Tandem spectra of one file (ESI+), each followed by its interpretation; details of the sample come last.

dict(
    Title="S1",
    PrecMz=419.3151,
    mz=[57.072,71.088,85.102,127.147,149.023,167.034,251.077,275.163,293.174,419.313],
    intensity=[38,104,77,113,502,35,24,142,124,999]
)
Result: Likely Diisononyl phthalate, CC(C)CCCCCCOC(=O)c1ccccc1C(=O)OCCCCCCC(C)C or a close isomer (C26H42O4, [M+H]+). Class: Benzene and substituted derivatives. Estimated probability 0.76. Eluted at 279 s.
Structure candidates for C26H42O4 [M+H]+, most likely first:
Diisononyl phthalate, CC(C)CCCCCCOC(=O)c1ccccc1C(=O)OCCCCCCC(C)C, p=76%
Bis(3,5,5-trimethylhexyl) phthalate, CC(CCOC(=O)c1ccccc1C(=O)OCCC(C)CC(C)(C)C)CC(C)(C)C, p=8%
not listed, p=16%

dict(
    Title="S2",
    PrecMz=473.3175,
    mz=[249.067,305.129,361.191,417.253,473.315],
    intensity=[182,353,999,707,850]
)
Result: Ion formula probably C29H46O3P+. Class: Benzene and substituted derivatives. Estimated probability 0.72. Eluted at 274 s.
Structure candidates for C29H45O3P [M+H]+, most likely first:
CC(C)(C)c1ccc(OP(C)(=O)Oc2ccc(C(C)(C)C)cc2C(C)(C)C)c(C(C)(C)C)c1, p=30%
bis(2,4-ditert-butylphenyl) methyl phosphite, COP(Oc1ccc(C(C)(C)C)cc1C(C)(C)C)Oc1ccc(C(C)(C)C)cc1C(C)(C)C, p=11%
Cc1cc(C(C)(C)C)c(OP(O)Oc2ccc(C(C)(C)C)cc2C(C)(C)C)c(C(C)(C)C)c1, p=4%
Cc1cc(C(C)(C)C)cc(C(C)(C)C)c1OP(O)Oc1ccc(C(C)(C)C)cc1C(C)(C)C, p=3%
not listed, p=52%

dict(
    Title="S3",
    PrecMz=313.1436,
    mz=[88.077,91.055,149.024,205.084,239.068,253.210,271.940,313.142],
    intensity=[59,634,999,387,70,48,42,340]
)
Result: Likely Benzyl butyl phthalate, CCCCOC(=O)c1ccccc1C(=O)OCc1ccccc1 or a close isomer (C19H20O4, [M+H]+). Class: Benzene and substituted derivatives. Estimated probability 0.81. Eluted at 263 s.
Structure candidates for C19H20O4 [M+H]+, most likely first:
Benzyl butyl phthalate, CCCCOC(=O)c1ccccc1C(=O)OCc1ccccc1, p=45%
not listed, p=55%

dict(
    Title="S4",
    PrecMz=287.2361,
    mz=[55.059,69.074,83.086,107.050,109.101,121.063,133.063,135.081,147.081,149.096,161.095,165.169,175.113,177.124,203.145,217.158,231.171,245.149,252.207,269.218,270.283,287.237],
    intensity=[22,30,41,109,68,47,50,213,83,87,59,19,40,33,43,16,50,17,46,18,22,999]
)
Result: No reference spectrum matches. Ranked ion formulas (unconfirmed): C20H31O+ 0.74. Low-mass fragments fit 135.081 C9H11O+, 109.101 C8H13+, 107.050 C7H7O+, 83.086 C6H11+. Eluted at 273 s.

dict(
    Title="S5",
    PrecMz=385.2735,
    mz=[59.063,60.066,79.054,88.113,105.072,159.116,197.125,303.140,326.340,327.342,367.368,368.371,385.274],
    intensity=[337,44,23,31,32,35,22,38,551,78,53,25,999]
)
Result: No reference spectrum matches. No formula scored well. Low-mass fragments fit 159.116 C12H15+, 88.113 C5H14N+. Eluted at 274 s.

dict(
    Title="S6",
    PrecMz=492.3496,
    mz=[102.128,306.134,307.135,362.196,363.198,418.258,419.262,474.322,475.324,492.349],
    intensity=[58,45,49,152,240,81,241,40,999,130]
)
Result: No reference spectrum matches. Ranked ion formulas (unconfirmed): C29H50NO3S+ 0.59. Precursor loses NH3 to 475.324. Low-mass fragments fit 102.128 C6H16N+. Eluted at 279 s.

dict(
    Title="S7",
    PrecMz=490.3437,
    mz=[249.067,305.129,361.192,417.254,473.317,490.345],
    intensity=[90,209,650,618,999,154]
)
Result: Ion formula probably C29H49NO3P+. Class: Benzene and substituted derivatives. Estimated probability 0.78. Eluted at 274 s.
Structure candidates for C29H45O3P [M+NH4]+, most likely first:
bis(2,4-ditert-butylphenyl) methyl phosphite, COP(Oc1ccc(C(C)(C)C)cc1C(C)(C)C)Oc1ccc(C(C)(C)C)cc1C(C)(C)C, p=30%
CC(C)(C)c1ccc(OP(C)(=O)Oc2ccc(C(C)(C)C)cc2C(C)(C)C)c(C(C)(C)C)c1, p=11%
not listed, p=59%

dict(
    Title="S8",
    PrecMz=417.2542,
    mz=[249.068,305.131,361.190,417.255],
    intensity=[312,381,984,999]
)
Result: C25H38O3P+; most likely C25H37O3P as [M+H]+. No structure assigned. Class: Benzene and substituted derivatives. Estimated probability 0.90. Eluted at 279 s.
Structure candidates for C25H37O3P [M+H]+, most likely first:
CC(C)(C)c1ccc(OP(C)(=O)Oc2ccc(C(C)(C)C)cc2C(C)(C)C)cc1 (in silico), p=8%
Cc1ccc(OP(O)Oc2ccc(C(C)(C)C)cc2C(C)(C)C)c(C(C)(C)C)c1, p=5%
Cc1cc(C(C)(C)C)ccc1OP(O)Oc1ccc(C(C)(C)C)cc1C(C)(C)C, p=4%
not listed, p=83%

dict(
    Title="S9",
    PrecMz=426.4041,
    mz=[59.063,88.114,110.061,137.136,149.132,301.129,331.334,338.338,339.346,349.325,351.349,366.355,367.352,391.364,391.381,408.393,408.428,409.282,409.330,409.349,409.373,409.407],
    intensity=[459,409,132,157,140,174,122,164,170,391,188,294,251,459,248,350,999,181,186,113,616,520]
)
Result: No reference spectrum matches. No formula scored well. Precursor loses H2O to 408.393. Low-mass fragments fit 149.132 C11H17+, 110.061 C6H8NO+. Eluted at 266 s.

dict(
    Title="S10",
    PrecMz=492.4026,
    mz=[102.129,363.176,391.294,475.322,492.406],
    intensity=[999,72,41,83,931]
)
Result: Ion formula probably C30H54NO4+. This scan alone may not settle the call. Eluted at 264 s.

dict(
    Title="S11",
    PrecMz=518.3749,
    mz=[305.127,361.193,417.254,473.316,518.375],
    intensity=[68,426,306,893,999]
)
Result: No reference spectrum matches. Ranked ion formulas (unconfirmed): C31H53NO3P+ 0.46. Precursor loses C2H7N to 473.316. Eluted at 279 s.

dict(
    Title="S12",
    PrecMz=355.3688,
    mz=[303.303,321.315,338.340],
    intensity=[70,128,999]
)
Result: Ion formula probably C22H47N2O+. Estimated probability 0.81. Eluted at 273 s.

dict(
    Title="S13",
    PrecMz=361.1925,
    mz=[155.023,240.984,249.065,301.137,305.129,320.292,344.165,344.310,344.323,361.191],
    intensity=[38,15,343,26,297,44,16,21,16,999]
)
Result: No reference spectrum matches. Ranked ion formulas (unconfirmed): C23H25N2O2+ 0.25. Precursor loses C4H8 to 305.129. Eluted at 278 s.

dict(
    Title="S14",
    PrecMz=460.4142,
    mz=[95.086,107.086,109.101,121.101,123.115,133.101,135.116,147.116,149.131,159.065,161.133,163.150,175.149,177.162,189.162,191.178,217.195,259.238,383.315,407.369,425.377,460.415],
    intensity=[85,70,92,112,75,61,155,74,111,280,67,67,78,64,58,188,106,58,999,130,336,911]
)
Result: C30H54NO2+; most likely C30H50O2 as [M+NH4]+. No structure assigned. Eluted at 281 s.

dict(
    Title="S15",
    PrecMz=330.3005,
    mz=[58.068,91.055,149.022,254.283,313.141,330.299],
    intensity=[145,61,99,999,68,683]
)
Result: Ion formula probably C19H40NO3+. Estimated probability 0.54. Eluted at 273 s.

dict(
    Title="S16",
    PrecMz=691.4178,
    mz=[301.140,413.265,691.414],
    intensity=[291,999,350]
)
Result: Ion formula probably C40H60NaO8+. This scan alone may not settle the call. Estimated probability 0.56. Eluted at 264 s.

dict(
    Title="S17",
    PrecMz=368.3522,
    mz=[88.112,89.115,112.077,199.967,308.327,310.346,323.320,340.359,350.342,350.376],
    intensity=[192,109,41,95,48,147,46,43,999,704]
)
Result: C23H46NO2+; most likely C23H45NO2 as [M+H]+. No structure assigned. Estimated probability 0.87. Eluted at 265 s.
Structure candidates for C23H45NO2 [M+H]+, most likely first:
CCCCCCC(O)CCCCCCCCCCC(=O)N1CCCCC1 (in silico), p=6%
CCCCCCCCCCCCCCCC(O)CC(=O)N1CCCCC1 (in silico), p=3%
not listed, p=91%

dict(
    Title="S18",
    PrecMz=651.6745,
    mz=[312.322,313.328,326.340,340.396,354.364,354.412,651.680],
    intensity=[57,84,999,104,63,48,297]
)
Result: The ion at 326.340 would be the monomer if this is a proton-bound dimer. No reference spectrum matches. Ranked ion formulas (unconfirmed): C42H87N2O2+ 0.39. Eluted at 280 s.

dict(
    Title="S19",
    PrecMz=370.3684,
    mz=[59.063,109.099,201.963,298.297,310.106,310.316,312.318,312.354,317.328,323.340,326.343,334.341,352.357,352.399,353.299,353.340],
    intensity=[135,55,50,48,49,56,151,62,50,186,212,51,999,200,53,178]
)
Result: Ion formula probably C23H48NO2+. Estimated probability 0.79. Eluted at 275 s.

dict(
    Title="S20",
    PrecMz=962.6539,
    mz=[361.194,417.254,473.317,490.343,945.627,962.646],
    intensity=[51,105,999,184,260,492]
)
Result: Ion formula probably C58H94NO6P2+. Class: Benzene and substituted derivatives. This ion alone may not settle the call. Estimated probability 0.72. Eluted at 280 s.

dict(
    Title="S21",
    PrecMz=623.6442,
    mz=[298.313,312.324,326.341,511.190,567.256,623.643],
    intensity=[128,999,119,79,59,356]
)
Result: Ion formula probably C40H83N2O2+. Estimated probability 0.70. Eluted at 281 s.

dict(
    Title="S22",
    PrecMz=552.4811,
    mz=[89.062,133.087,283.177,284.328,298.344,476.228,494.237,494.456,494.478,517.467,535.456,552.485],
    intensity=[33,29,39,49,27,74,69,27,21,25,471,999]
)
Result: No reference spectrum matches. No formula scored well. Precursor loses NH3 to 535.456. Low-mass fragments fit 133.087 C6H13O3+. Eluted at 267 s.

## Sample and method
Species: Mus musculus
Run details: time: 16 weeks of age; strain: C57BL/6; material: dorsal root ganglia; treatment: control diet
Project: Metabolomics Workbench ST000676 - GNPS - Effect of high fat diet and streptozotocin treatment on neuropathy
